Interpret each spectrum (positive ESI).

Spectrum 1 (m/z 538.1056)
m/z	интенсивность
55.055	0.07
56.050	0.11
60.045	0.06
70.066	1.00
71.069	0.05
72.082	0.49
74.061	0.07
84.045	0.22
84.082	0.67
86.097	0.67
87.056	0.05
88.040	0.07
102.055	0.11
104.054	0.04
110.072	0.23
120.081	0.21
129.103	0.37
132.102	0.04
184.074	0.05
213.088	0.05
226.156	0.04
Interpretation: By mass alone: 120.081 C8H10N+, 110.072 C5H8N3+, 102.055 C4H8NO2+, 88.040 C3H6NO2+, 87.056 C3H7N2O+, 86.097 C5H12N+, 84.082 C5H10N+, 84.045 C4H6NO+, 74.061 C3H8NO+, 72.082 C4H10N+, 70.066 C4H8N+, 60.045 C2H6NO+, 56.050 C3H6N+, 55.055 C4H7+. Possible markers: 120.081 (phenylalanine immonium), 110.072 (histidine immonium), 84.082 (lysine or pipecolate immonium). Elutes at 137 s.

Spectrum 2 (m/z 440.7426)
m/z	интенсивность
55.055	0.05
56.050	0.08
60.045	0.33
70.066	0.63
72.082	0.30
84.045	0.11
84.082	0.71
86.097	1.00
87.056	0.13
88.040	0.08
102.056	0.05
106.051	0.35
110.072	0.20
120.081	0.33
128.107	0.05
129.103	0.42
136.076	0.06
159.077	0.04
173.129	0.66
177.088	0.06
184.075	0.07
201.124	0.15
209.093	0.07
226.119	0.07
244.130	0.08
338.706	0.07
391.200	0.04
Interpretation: By mass alone: 120.081 C8H10N+, 110.072 C5H8N3+, 106.051 C3H8NO3+, 102.056 C4H8NO2+, 88.040 C3H6NO2+, 87.056 C3H7N2O+, 86.097 C5H12N+, 84.082 C5H10N+, 84.045 C4H6NO+, 72.082 C4H10N+, 70.066 C4H8N+, 60.045 C2H6NO+, 56.050 C3H6N+. Possible markers: 120.081 (phenylalanine immonium), 110.072 (histidine immonium), 84.082 (lysine or pipecolate immonium). Elutes at 138 s.

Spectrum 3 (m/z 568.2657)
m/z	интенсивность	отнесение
67.055	0.30	C5H7+
79.055	0.30	C6H7+
81.071	0.19	C6H9+
86.097	0.40	C5H12N+
88.040	1.00	C3H6NO2+
91.055	0.50	C7H7+
93.071	0.19	C7H9+
95.086	0.18	C7H11+
98.985	0.55	H4O4P+
104.108	0.60	C5H14NO+
105.071	0.35	C8H9+
106.051	0.34	C3H8NO3+
117.070	0.26	C9H9+
119.086	0.15	C9H11+
125.000	0.25	C2H6O4P+
129.070	0.27	C10H9+
131.086	0.23	C10H11+
141.070	0.15	C11H9+
143.086	0.14	C11H11+
145.102	0.19	C11H13+
155.011	0.14	C3H8O5P+
155.086	0.16	C12H11+
169.102	0.16	C13H13+
173.022	0.16	C3H10O6P+
184.074	0.98	C5H15NO4P+
309.222	0.28
383.260	0.37	C25H35O3+
481.237	0.14	C25H38O7P+
Interpretation: Ion formula probably C28H43NO9P+. Estimated probability 0.69. Elutes at 166 s.

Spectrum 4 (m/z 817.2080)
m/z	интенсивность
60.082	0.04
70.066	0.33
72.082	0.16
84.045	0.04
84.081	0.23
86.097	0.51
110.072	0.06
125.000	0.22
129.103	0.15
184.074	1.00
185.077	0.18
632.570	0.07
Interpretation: By mass alone: 110.072 C5H8N3+, 86.097 C5H12N+, 84.081 C5H10N+, 72.082 C4H10N+, 70.066 C4H8N+. Possible markers: 84.081 (lysine or pipecolate immonium), 70.066 (proline immonium). Elutes at 166 s.

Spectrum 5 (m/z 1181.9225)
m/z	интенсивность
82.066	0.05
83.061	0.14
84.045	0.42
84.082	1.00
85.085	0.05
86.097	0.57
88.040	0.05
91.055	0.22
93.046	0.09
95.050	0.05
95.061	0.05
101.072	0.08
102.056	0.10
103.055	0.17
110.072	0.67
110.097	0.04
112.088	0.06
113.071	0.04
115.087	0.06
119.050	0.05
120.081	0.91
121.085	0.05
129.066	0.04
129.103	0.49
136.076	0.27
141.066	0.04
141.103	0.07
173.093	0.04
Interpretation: By mass alone: 120.081 C8H10N+, 115.087 C5H11N2O+, 112.088 C5H10N3+, 110.072 C5H8N3+, 103.055 C8H7+, 102.056 C4H8NO2+, 101.072 C4H9N2O+, 93.046 C5H5N2+, 91.055 C7H7+, 88.040 C3H6NO2+, 86.097 C5H12N+, 84.082 C5H10N+, 84.045 C4H6NO+, 83.061 C4H7N2+, 82.066 C5H8N+. Possible markers: 120.081 (phenylalanine immonium), 110.072 (histidine immonium), 91.055 (benzyl or tropylium). Elutes at 363 s.

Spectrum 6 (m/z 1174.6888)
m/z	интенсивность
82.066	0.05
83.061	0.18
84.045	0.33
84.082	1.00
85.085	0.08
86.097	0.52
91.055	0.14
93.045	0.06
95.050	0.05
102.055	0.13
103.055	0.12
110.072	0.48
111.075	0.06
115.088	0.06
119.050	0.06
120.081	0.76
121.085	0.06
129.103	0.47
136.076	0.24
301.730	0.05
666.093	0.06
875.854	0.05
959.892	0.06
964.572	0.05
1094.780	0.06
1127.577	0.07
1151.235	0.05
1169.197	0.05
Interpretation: By mass alone: 129.103 C6H13N2O+, 120.081 C8H10N+, 115.088 C5H11N2O+, 110.072 C5H8N3+, 103.055 C8H7+, 102.055 C4H8NO2+, 95.050 C6H7O+, 93.045 C5H5N2+, 91.055 C7H7+, 86.097 C5H12N+, 84.082 C5H10N+, 84.045 C4H6NO+, 83.061 C4H7N2+, 82.066 C5H8N+. Possible markers: 120.081 (phenylalanine immonium), 110.072 (histidine immonium), 86.097 (leucine or isoleucine immonium). Elutes at 364 s.

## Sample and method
Sample origin: Mus musculus
Mass spectrometer: Q Exactive Plus
Health: influenza
Extract: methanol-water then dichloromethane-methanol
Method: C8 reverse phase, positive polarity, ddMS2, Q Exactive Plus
Treatment: influenza A virus infection
Latitude and longitude as deposited: 35.19 N, 97.44 W
Material: lung tissue
Title: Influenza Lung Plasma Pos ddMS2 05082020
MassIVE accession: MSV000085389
